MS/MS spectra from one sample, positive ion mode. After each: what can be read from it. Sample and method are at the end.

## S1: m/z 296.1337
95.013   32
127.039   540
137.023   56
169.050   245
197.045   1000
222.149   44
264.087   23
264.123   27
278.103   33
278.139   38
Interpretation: C11H22NO8+; most likely C11H18O8 as [M+NH4]+. No structure assigned. Estimated probability 0.75. Elutes at 228 s.
Peak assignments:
127.039 C6H7O3+ (loss of C5H15NO5)
137.023 C7H5O3+ (loss of C4H17NO5)
169.050 C8H9O4+ (loss of C3H13NO4)
197.045 C9H9O5+ (loss of C2H13NO3)

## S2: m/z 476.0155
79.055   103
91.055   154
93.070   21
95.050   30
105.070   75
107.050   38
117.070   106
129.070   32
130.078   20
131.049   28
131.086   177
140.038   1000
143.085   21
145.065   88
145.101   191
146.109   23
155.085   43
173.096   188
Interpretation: Small ions: 145.101 C11H13+, 131.086 C10H11+, 117.070 C9H9+, 105.070 C8H9+, 91.055 C7H7+, 79.055 C6H7+. Often a marker: 91.055 (benzyl or tropylium); isomers are possible. No confident formula. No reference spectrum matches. Elutes at 480 s.

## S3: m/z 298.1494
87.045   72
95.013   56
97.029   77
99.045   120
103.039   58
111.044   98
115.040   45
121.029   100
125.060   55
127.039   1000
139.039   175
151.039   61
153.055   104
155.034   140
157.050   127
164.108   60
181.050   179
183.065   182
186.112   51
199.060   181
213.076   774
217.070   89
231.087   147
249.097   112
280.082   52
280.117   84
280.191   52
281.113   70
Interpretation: C11H24NO8+; most likely C11H20O8 as [M+NH4]+. No structure assigned. Estimated probability 0.87. Elutes at 117 s.
Peak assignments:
87.045 C4H7O2+
95.013 C5H3O2+
97.029 C5H5O2+
99.045 C5H7O2+ (loss of C6H17NO6)
103.039 C4H7O3+ (loss of C7H17NO5)
111.044 C6H7O2+ (loss of C5H17NO6)
115.040 C5H7O3+ (loss of C6H17NO5)
121.029 C7H5O2+ (loss of C4H19NO6)
125.060 C7H9O2+ (loss of C4H15NO6)
127.039 C6H7O3+ (loss of C5H17NO5)
139.039 C7H7O3+ (loss of C4H17NO5)
151.039 C8H7O3+ (loss of C3H17NO5)
153.055 C8H9O3+ (loss of C3H15NO5)
155.034 C7H7O4+ (loss of C4H17NO4)
157.050 C7H9O4+ (loss of C4H15NO4)
164.108 C10H14NO+ (loss of CH10O7)
181.050 C9H9O4+ (loss of C2H15NO4)
183.065 C9H11O4+ (loss of C2H13NO4)
186.112 C9H16NO3+ (loss of C2H8O5)
199.060 C9H11O5+ (loss of C2H13NO3)
213.076 C10H13O5+ (loss of CH11NO3)
231.087 C10H15O6+ (loss of CH9NO2)
249.097 C10H17O7+ (loss of CH7NO)

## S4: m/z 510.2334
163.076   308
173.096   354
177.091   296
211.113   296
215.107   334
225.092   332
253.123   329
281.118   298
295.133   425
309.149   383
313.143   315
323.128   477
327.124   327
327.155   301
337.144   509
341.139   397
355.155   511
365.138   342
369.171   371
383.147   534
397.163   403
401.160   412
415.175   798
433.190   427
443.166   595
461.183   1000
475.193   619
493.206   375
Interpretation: C25H36NO10+; most likely C25H32O10 as [M+NH4]+. No structure assigned. Estimated probability 0.84. Elutes at 474 s.
Peak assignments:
163.076 C10H11O2+
173.096 C12H13O+
177.091 C11H13O2+
211.113 C15H15O+
215.107 C14H15O2+
225.092 C15H13O2+
253.123 C17H17O2+
313.143 C19H21O4+ (loss of C6H15NO6)
365.138 C22H21O5+ (loss of C3H15NO5)
369.171 C22H25O5+ (loss of C3H11NO5)
401.160 C22H25O7+ (loss of C3H11NO3)
415.175 C23H27O7+ (loss of C2H9NO3)
461.183 C24H29O9+ (loss of CH7NO)
493.206 C25H33O10+ (loss of NH3)

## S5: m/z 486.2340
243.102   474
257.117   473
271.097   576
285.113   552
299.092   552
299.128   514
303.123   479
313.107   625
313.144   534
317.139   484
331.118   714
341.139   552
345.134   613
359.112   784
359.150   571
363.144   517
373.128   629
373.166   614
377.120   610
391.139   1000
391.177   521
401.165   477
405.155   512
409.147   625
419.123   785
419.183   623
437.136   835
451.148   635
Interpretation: C23H36NO10+; most likely C23H32O10 as [M+NH4]+. No structure assigned. Some main peaks are unassigned, so the spectrum may be mixed. Elutes at 395 s.

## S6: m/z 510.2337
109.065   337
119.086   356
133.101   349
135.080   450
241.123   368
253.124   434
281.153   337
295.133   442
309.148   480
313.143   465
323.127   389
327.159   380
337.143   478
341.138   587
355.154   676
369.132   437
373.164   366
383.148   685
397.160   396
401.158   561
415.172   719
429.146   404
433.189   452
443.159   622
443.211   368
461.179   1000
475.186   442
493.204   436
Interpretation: Ion formula C25H36NO10+; adduct and structure open. Elutes at 508 s.

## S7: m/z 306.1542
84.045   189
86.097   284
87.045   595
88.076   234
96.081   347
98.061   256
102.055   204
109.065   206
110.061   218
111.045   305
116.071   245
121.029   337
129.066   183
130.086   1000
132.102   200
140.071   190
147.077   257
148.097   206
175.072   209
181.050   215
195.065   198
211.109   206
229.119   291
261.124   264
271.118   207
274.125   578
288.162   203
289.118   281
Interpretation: Tentative composition C13H24NO7+. May be an in-source fragment. Estimated probability 0.77. Elutes at 119 s.
Peak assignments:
84.045 C4H6NO+
86.097 C5H12N+
87.045 C4H7O2+
88.076 C4H10NO+
96.081 C6H10N+
98.061 C5H8NO+
102.055 C4H8NO2+
109.065 C7H9O+ (loss of C6H15NO6)
110.061 C6H8NO+ (loss of C7H16O6)
111.045 C6H7O2+ (loss of C7H17NO5)
116.071 C5H10NO2+ (loss of C8H14O5)
121.029 C7H5O2+ (loss of C6H19NO5)
130.086 C6H12NO2+ (loss of C7H12O5)
132.102 C6H14NO2+ (loss of C7H10O5)
140.071 C7H10NO2+ (loss of C6H14O5)
148.097 C6H14NO3+ (loss of C7H10O4)
195.065 C10H11O4+ (loss of C3H13NO3)
271.118 C13H19O6+ (loss of H2O + NH3)

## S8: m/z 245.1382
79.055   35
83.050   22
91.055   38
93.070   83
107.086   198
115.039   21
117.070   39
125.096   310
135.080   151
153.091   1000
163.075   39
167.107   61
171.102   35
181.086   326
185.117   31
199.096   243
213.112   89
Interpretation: Tentatively dimethyl 4-oxodecanedioate, COC(=O)CCCCCC(=O)CCC(=O)OC or a related isomer (C12H20O5, [M+H]+). Estimated probability 0.52. Elutes at 432 s.
Peak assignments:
93.070 C7H9+ (loss of C5H12O5)
107.086 C8H11+ (loss of C4H10O5)
125.096 C8H13O+ (loss of C4H8O4)
135.080 C9H11O+ (loss of C3H10O4)
153.091 C9H13O2+ (loss of C3H8O3)
167.107 C10H15O2+ (loss of C2H6O3)
181.086 C10H13O3+ (loss of C2H8O2)
199.096 C10H15O4+ (loss of C2H6O)
213.112 C11H17O4+ (loss of CH4O)
Possible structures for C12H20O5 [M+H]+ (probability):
dimethyl 4-oxodecanedioate, COC(=O)CCCCCC(=O)CCC(=O)OC, p=38%
dimethyl 5-oxodecanedioate, COC(=O)CCCCC(=O)CCCC(=O)OC, p=4%
dimethyl 2-(3-oxobutyl)hexanedioate, COC(=O)CCCC(CCC(C)=O)C(=O)OC, p=3%
other, p=55%

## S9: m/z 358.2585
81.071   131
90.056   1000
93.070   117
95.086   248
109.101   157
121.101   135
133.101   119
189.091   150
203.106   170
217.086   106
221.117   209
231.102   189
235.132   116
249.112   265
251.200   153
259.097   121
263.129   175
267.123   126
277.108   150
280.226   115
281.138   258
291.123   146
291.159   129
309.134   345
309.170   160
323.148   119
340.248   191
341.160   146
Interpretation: Ion formula C19H36NO5+; adduct and structure open. Some main peaks are unassigned, so the spectrum may be mixed. Elutes at 528 s.

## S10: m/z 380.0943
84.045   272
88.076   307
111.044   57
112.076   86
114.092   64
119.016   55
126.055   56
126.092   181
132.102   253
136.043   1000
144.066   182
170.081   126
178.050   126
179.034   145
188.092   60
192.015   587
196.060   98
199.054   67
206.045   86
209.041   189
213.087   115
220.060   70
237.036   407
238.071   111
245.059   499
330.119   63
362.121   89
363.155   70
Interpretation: Formula candidates: C13H22N3O6S2+ (score 0.79, explains 94%). Top candidate: [M+H]+ of C13H21N3O6S2. Assuming C13H22N3O6S2+: fragment formulas: 245.059 C9H13N2O4S+, 238.071 C11H12NO5+, 237.036 C7H13N2O3S2+, 213.087 C9H13N2O4+, 209.041 C6H13N2O2S2+, 206.045 C10H8NO4+, 199.054 C8H11N2O2S+, 196.060 C9H10NO4+, 192.015 C6H10NO2S2+, 188.092 C8H14NO4+, 179.034 C9H7O4+, 178.050 C9H8NO3+, 170.081 C8H12NO3+, 144.066 C6H10NO3+, 136.043 C4H10NO2S+, 132.102 C6H14NO2+, 126.092 C7H12NO+, 126.055 C6H8NO2+, 119.016 C4H7O2S+, 114.092 C6H12NO+, 112.076 C6H10NO+, 111.044 C6H7O2+, 88.076 C4H10NO+, 84.045 C4H6NO+. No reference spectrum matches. Elutes at 198 s.

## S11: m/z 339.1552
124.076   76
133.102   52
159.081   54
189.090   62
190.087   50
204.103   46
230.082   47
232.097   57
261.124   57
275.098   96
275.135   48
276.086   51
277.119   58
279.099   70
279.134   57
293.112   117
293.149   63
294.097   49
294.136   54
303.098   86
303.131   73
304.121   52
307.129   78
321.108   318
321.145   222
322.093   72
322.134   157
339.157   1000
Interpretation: Tentative composition C16H23N2O6+. Estimated probability 0.52. Elutes at 134 s.
Peak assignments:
124.076 C7H10NO+
133.102 C10H13+
159.081 C11H11O+ (loss of C5H12N2O5)
190.087 C11H12NO2+ (loss of C5H11NO4)
204.103 C12H14NO2+ (loss of C4H9NO4)
230.082 C13H12NO3+ (loss of C3H11NO3)
232.097 C13H14NO3+ (loss of C3H9NO3)
261.124 C14H17N2O3+ (loss of C2H6O3)
277.119 C14H17N2O4+ (loss of C2H6O2)
279.099 C13H15N2O5+ (loss of C3H8O)
279.134 C14H19N2O4+ (loss of C2H4O2)
294.097 C14H16NO6+ (loss of C2H7N)
307.129 C15H19N2O5+ (loss of CH4O)
321.145 C16H21N2O5+ (loss of H2O)
339.157 precursor

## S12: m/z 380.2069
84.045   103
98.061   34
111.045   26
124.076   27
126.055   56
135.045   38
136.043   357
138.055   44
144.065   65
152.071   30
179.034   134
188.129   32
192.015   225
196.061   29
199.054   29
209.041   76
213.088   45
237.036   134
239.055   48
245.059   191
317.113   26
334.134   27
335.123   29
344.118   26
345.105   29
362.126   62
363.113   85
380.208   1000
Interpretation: Small ions: 152.071 C8H10NO2+, 144.065 C6H10NO3+, 138.055 C7H8NO2+, 126.055 C6H8NO2+, 124.076 C7H10NO+, 111.045 C6H7O2+, 98.061 C5H8NO+, 84.045 C4H6NO+. Often a marker: 84.045 (glutamate or glutamine fragment); isomers are possible. No confident formula. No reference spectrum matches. Elutes at 42 s.

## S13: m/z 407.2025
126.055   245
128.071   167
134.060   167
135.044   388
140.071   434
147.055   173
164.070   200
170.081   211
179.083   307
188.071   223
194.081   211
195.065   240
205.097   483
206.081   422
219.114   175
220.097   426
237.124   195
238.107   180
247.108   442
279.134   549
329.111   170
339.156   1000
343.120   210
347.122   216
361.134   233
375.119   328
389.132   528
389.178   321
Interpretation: Tentative composition C17H31N2O9+. Estimated probability 0.56. Elutes at 189 s.
Peak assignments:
126.055 C6H8NO2+
128.071 C6H10NO2+
134.060 C8H8NO+
135.044 C8H7O2+
140.071 C7H10NO2+
147.055 C8H7N2O+
164.070 C9H10NO2+
170.081 C8H12NO3+
179.083 C9H11N2O2+
188.071 C11H10NO2+
194.081 C10H12NO3+
195.065 C10H11O4+
205.097 C11H13N2O2+
206.081 C11H12NO3+
219.114 C12H15N2O2+ (loss of C5H16O7)
220.097 C12H14NO3+ (loss of C5H17NO6)
279.134 C14H19N2O4+ (loss of C3H12O5)
329.111 C14H19NO8+•
339.156 C16H23N2O6+ (loss of CH8O3)
347.122 C14H21NO9+•

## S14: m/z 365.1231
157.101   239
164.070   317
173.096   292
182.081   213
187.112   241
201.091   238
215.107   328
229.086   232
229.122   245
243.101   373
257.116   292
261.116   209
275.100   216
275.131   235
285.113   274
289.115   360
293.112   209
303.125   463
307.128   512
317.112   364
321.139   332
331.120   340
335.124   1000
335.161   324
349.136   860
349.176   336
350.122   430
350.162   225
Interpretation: Tentative composition C18H21O8+. Some main peaks are unassigned, so the spectrum may be mixed. Elutes at 233 s.

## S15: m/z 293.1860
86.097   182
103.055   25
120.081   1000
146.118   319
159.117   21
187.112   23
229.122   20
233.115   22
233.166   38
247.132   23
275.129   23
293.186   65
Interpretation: Tentatively COC(=O)C(CC(C)C)NC(=O)C(N)Cc1ccccc1 or a related isomer (C16H24N2O3, [M+H]+). Likely class: Carboxylic acids and derivatives. Estimated probability 0.51. Elutes at 328 s.
Peak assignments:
86.097 C5H12N+
120.081 C8H10N+ (loss of C8H15NO3)
146.118 C7H16NO2+ (loss of C9H9NO)
293.186 precursor
Possible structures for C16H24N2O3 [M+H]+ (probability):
COC(=O)C(CC(C)C)NC(=O)C(N)Cc1ccccc1, p=36%
other, p=64%

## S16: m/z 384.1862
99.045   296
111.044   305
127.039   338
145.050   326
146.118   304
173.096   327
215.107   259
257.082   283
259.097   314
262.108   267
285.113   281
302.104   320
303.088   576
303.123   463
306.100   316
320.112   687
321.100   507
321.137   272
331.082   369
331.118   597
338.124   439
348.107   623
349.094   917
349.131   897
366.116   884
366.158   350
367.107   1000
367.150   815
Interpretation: Small ions: 146.118 C7H16NO2+, 127.039 C6H7O3+, 111.044 C6H7O2+, 99.045 C5H7O2+. No confident formula. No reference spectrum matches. Elutes at 143 s.

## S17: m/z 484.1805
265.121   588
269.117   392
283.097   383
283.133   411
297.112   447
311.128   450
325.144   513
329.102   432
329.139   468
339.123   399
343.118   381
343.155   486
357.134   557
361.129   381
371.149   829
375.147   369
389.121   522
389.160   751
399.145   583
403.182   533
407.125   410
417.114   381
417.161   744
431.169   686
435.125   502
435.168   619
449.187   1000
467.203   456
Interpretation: Tentative composition C22H30NO11+. Elutes at 360 s.

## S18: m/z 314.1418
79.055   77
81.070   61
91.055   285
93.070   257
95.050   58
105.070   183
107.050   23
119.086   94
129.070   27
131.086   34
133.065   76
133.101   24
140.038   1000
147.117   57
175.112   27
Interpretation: Formula candidates: C15H24NO4S+ (score 0.81, explains 95%). Top candidate: [M+H]+ of C15H23NO4S. Assuming C15H24NO4S+: fragments: 147.117 C11H15+, 140.038 C3H10NO3S+, 133.065 C9H9O+, 119.086 C9H11+, 105.070 C8H9+, 95.050 C6H7O+, 93.070 C7H9+, 91.055 C7H7+, 81.070 C6H9+, 79.055 C6H7+. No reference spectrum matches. Elutes at 411 s.

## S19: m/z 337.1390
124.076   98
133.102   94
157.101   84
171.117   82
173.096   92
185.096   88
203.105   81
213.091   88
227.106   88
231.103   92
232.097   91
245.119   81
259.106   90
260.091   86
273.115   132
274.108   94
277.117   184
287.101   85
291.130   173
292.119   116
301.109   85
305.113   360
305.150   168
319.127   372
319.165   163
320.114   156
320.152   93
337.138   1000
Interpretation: Losses from the precursor: NH3 to 320.114, CH4O to 305.113, CH3NO to 292.119. Small ions: 171.117 C13H15+, 157.101 C12H13+, 133.102 C10H13+. No confident formula. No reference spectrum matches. Elutes at 229 s.

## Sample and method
Source given for the study: environmental samples
Mass spectrometer: Q Exactive
Preparation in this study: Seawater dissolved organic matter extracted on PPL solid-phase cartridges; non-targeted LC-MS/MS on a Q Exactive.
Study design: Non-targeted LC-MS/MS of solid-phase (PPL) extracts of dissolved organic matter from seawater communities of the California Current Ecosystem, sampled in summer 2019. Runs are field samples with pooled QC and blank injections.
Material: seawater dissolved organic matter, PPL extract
Extract: PPL solid-phase extraction
Setting: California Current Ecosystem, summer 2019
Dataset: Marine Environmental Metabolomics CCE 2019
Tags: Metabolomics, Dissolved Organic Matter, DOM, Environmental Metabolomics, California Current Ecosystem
